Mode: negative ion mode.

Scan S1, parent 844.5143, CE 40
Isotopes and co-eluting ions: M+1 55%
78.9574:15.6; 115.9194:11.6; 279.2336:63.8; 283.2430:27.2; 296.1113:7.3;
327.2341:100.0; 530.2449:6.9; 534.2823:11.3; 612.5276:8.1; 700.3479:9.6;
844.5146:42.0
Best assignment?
Tentative composition C47H75NO10P-. Elutes at 4.4 min.
Peak formulas, by exact mass: 279.2336 C18H31O2-; 283.2430 C21H31-; 534.2823 C25H45NO9P-; 844.5146 precursor

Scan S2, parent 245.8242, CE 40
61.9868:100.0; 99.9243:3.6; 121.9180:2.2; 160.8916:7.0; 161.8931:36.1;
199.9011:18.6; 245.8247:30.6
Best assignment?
Reads as inorganic or metal-containing ion. The spectrum may be mixed. Elutes at 4.2 min.

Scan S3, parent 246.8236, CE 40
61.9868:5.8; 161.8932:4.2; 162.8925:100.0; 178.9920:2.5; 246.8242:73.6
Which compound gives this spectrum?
Reads as inorganic or metal-containing ion. Elutes at 4.3 min.

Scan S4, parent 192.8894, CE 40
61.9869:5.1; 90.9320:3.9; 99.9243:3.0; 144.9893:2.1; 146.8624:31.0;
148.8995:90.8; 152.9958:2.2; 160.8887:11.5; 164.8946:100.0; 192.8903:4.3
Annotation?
Reads as inorganic or metal-containing ion. Elutes at 4.3 min.

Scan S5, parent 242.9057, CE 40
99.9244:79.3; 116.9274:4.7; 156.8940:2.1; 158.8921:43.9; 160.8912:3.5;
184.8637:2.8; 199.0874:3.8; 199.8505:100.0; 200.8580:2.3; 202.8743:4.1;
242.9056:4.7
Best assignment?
Reads as inorganic or metal-containing ion. Elutes at 4.3 min.

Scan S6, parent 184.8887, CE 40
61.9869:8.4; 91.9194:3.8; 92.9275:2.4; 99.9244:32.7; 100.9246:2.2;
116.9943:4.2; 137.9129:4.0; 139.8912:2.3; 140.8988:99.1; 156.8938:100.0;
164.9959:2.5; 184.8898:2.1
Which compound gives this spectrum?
Reads as inorganic or metal-containing ion. Elutes at 4.4 min.

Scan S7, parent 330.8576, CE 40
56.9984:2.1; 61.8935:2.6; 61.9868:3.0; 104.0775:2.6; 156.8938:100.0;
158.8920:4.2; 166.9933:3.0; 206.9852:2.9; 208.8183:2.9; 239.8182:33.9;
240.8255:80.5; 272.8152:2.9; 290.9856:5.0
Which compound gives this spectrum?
Reads as inorganic or metal-containing ion. Elutes at 4.3 min.

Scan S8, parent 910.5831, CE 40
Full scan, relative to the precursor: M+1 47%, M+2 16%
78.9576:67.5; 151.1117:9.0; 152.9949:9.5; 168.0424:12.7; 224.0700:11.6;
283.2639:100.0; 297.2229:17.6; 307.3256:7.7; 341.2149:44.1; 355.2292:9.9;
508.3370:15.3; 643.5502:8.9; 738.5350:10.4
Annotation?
Likely the lipid PC 40:6;O2 (C48H84NO10P, [M+HCOO]-). Elutes at 4.4 min.
Peak formulas, by exact mass: 152.9949 C3H6O5P-; 168.0424 C4H11NO4P-; 224.0700 C7H15NO5P-; 283.2639 C18H35O2-; 297.2229 C21H29O-; 341.2149 C25H27N-•; 643.5502 C38H75O7-

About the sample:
Source: Mus musculus
Instrument: Thermo Q Exactive Plus Orbitrap
Method: negative ion mode, reversed phase C18
Treatment: transverse aortic constriction
Material: heart
Genotype: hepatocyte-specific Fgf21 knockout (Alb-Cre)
Time: 8 weeks post-surgery
Title: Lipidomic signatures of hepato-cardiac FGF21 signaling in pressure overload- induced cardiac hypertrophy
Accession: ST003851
